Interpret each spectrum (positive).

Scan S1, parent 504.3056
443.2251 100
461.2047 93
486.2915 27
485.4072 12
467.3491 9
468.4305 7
The ion is C23H48NNaO7P+. A better scan would help confirm this. Much of the strong signal is not assigned to this ion. tR 571 s.

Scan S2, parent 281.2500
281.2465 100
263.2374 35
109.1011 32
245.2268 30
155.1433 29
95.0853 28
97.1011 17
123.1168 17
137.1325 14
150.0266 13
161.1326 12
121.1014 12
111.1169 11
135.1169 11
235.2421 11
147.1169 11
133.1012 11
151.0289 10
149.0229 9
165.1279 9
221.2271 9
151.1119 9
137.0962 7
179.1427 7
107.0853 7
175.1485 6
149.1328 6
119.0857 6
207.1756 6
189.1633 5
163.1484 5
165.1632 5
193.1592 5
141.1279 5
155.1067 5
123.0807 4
Ion formula probably C18H33O2+. tR 576 s.
Peaks:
95.0853 C7H11+ loss of C11H22O2
97.1011 C7H13+ loss of C11H20O2
107.0853 C8H11+ loss of C10H22O2
109.1011 C8H13+ loss of C10H20O2
111.1169 C8H15+ loss of C10H18O2
119.0857 C9H11+ loss of C9H22O2
121.1014 C9H13+ loss of C9H20O2
123.0807 C8H11O+ loss of C10H22O
123.1168 C9H15+ loss of C9H18O2
133.1012 C10H13+ loss of C8H20O2
135.1169 C10H15+ loss of C8H18O2
137.0962 C9H13O+ loss of C9H20O
137.1325 C10H17+ loss of C8H16O2
141.1279 C9H17O+ loss of C9H16O
147.1169 C11H15+ loss of C7H18O2
149.1328 C11H17+ loss of C7H16O2
151.1119 C10H15O+ loss of C8H18O
155.1067 C9H15O2+ loss of C9H18
155.1433 C10H19O+ loss of C8H14O
163.1484 C12H19+ loss of C6H14O2
165.1279 C11H17O+ loss of C7H16O
165.1632 C12H21+ loss of C6H12O2
179.1427 C12H19O+ loss of C6H14O
193.1592 C13H21O+ loss of C5H12O
221.2271 C16H29+ loss of C2H4O2
235.2421 C17H31+ loss of CH2O2
245.2268 C18H29+ loss of 2 H2O
263.2374 C18H31O+ loss of H2O
281.2465 C18H33O2+ (precursor)

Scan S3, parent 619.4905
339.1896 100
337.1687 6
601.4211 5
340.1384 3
Ion formula probably C36H68NaO6+. A better scan would help confirm this. Much of the strong signal is not assigned to this ion. tR 581 s.

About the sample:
Organism or sample type: Homo sapiens
Acquired on: LTQ Velos ETD
This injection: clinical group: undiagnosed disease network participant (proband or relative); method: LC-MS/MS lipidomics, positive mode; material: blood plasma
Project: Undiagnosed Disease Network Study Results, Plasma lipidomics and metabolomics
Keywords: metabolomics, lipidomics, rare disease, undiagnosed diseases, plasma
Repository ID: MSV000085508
